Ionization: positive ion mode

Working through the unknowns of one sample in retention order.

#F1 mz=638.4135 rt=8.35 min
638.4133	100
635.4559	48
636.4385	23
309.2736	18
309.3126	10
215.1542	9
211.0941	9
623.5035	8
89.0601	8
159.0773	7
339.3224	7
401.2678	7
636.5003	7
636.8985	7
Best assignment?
Low-mass fragments fit 89.0601 C4H9O2+.

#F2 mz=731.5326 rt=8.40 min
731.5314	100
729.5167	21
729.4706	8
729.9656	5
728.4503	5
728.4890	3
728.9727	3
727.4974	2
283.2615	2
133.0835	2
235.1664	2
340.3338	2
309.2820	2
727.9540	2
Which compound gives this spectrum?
Unknown.

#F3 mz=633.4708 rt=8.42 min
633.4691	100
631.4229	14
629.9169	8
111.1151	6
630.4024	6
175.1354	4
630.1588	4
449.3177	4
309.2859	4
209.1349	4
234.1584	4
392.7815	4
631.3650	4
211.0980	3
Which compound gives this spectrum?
Best ion formula, uncertain: C38H65O7+. A better scan would help confirm this.

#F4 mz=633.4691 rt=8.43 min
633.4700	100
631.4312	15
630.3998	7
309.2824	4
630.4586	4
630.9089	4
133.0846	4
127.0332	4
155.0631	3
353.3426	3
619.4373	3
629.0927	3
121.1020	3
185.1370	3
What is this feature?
Best ion formula, uncertain: C38H65O7+. A better scan would help confirm this.

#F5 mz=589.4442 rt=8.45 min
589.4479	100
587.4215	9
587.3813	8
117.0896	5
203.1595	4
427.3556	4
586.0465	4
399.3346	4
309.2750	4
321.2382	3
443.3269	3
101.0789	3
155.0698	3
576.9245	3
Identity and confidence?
Low-mass fragments fit 155.0698 C8H11O3+.

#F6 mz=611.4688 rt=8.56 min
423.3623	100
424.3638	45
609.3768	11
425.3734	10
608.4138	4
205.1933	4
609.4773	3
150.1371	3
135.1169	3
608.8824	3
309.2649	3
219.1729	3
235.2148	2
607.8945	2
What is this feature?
Likely formula C39H62O5 ([M+H]+, ion C39H63O5+). A better scan would help confirm this.
Annotated peaks: 423.3623: C30H47O+

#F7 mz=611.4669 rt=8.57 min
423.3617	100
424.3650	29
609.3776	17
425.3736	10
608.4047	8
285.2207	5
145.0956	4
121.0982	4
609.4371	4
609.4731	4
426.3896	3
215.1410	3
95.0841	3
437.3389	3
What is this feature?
Best ion formula, uncertain: C39H63O5+.
Annotated peaks: 285.2207: C20H29O+; 423.3617: C30H47O+
Possible structures for C39H62O5 [M+H]+ (probability): 0.09 C=CC1C2CCC(O2)C1C(O)OC1CCC2(C)C(CCC3(C)C2CC=C2C4CC(C)(C(O)OC)CCC4(C)CCC23C)C1C; 0.04 COC(C)(C)CCCC(C)(O)C1CCC2(C)C1C(OC(=O)c1ccccc1C)CC1C3(C)CCC(O)C(C)(C)C3CCC12C; 0.87 other

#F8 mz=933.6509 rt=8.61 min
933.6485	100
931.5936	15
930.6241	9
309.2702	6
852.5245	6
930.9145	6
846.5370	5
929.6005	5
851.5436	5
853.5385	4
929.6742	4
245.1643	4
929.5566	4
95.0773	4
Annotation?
Best ion formula, uncertain: C48H94NaO15+. Another ion of the same compound would help confirm this.

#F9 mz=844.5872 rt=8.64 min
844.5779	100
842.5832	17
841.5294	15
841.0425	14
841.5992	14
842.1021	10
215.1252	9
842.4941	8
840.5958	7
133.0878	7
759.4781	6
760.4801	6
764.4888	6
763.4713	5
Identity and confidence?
Best ion formula, uncertain: C47H84NNaO8P+. Another ion of the same compound would help confirm this.

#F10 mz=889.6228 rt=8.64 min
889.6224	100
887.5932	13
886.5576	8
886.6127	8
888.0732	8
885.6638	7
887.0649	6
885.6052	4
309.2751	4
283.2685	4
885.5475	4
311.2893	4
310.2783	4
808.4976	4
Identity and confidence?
Best ion formula, uncertain: C46H90NaO14+. A better scan would help confirm this.

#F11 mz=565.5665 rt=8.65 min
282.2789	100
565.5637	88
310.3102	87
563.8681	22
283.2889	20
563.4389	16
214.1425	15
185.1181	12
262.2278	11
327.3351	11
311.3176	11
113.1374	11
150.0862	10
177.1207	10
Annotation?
Best ion formula, uncertain: C36H73N2O2+.
Annotated peaks: 262.2278: C18H30O+•; 282.2789: C18H36NO+; 310.3102: C20H40NO+; 327.3351: C20H43N2O+; 565.5637: C36H73N2O2+ (precursor)
Possible structures for C36H72N2O2 [M+H]+ (probability): 0.20 N-[2-(hexadecanoylamino)ethyl]octadecanamide, CCCCCCCCCCCCCCCCCC(=O)NCCNC(=O)CCCCCCCCCCCCCCC; 0.10 N-[4-(hexadecanoylamino)butyl]hexadecanamide, CCCCCCCCCCCCCCCC(=O)NCCCCNC(=O)CCCCCCCCCCCCCCC; 0.70 other

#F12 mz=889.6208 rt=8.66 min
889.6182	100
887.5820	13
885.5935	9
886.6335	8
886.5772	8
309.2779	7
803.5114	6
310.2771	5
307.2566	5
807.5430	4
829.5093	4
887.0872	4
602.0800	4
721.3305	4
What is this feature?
Best ion formula, uncertain: C46H90NaO14+. A better scan would help confirm this.

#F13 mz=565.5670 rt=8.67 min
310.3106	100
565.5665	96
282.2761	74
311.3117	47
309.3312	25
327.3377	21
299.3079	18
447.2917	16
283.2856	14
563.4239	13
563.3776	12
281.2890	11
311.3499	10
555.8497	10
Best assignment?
Ion formula C36H73N2O2+; adduct and structure open. A better scan would help confirm this.

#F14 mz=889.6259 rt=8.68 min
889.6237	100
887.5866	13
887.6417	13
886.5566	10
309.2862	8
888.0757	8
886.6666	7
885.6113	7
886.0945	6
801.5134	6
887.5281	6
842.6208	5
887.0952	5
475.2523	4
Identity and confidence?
Best ion formula, uncertain: C46H90NaO14+. A better scan would help confirm this.

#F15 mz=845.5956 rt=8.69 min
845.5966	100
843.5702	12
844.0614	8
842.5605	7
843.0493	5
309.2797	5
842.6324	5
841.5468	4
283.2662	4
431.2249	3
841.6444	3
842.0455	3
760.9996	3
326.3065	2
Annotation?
Best ion formula, uncertain: C44H86NaO13+. A better scan would help confirm this.

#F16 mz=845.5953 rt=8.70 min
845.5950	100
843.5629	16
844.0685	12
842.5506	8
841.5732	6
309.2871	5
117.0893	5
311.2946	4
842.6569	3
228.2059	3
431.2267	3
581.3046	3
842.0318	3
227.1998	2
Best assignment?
Best ion formula, uncertain: C44H86NaO13+. A better scan would help confirm this.

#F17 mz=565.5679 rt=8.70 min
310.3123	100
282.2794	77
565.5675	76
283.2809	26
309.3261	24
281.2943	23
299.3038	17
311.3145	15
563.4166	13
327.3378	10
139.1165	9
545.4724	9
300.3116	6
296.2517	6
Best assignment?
Best ion formula, uncertain: C36H73N2O2+.

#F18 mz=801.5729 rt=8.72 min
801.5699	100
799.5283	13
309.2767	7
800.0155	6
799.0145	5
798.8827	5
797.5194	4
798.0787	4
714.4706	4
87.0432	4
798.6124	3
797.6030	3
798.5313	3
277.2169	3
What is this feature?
Best ion formula, uncertain: C42H82NaO12+. A better scan would help confirm this.

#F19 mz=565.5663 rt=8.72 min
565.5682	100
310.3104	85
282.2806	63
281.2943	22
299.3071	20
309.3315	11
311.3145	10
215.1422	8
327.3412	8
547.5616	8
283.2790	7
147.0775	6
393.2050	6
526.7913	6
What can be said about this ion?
Ion formula C36H73N2O2+; adduct and structure open. A better scan would help confirm this.

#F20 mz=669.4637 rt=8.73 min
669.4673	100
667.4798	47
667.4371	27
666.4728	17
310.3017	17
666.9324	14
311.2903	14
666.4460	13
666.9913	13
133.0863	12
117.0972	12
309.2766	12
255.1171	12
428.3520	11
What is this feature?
Low-mass fragments fit 133.0863 C6H13O3+.

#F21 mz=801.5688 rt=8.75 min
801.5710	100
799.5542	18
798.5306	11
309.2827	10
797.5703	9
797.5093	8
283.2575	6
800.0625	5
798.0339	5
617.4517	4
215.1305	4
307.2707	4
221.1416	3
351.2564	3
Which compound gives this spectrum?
Best ion formula, uncertain: C42H82NaO12+. A better scan would help confirm this.

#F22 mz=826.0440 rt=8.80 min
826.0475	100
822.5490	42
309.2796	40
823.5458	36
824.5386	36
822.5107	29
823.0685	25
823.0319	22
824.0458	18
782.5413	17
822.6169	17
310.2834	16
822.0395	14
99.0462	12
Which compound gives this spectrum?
Unknown.

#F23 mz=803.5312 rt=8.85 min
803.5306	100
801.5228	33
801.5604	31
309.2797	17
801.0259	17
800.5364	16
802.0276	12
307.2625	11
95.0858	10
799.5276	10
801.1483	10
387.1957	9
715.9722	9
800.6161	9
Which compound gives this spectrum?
Low-mass fragments fit 95.0858 C7H11+.

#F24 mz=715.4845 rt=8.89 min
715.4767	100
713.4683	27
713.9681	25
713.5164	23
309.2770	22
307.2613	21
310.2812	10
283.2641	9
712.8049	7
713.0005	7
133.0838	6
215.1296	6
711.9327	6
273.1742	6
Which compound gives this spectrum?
No annotation.

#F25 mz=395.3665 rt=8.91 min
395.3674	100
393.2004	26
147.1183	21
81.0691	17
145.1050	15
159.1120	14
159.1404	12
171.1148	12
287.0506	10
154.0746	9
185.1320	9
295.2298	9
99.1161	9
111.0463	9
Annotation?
Low-mass fragments fit 99.1161 C7H15+, 81.0691 C6H9+.

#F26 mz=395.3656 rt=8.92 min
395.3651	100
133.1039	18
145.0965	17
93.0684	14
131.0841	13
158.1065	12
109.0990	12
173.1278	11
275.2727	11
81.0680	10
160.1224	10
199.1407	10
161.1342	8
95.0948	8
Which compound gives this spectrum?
Best ion formula, uncertain: C29H47+. A better scan would help confirm this.

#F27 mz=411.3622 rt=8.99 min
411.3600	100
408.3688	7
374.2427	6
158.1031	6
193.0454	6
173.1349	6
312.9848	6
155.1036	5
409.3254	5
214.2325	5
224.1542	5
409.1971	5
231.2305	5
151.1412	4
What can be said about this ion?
Best ion formula, uncertain: C29H47O+. A better scan would help confirm this.

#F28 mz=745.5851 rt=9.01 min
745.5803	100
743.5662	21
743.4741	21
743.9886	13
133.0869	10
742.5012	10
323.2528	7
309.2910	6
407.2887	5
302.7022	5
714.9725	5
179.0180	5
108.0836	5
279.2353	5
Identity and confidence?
Best ion formula, uncertain: C41H82N2O7P+.

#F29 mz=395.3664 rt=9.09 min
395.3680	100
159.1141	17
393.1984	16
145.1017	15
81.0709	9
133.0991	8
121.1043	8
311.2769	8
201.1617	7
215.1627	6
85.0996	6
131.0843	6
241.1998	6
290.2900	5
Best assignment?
Ion formula C29H47+; adduct and structure open. A better scan would help confirm this.
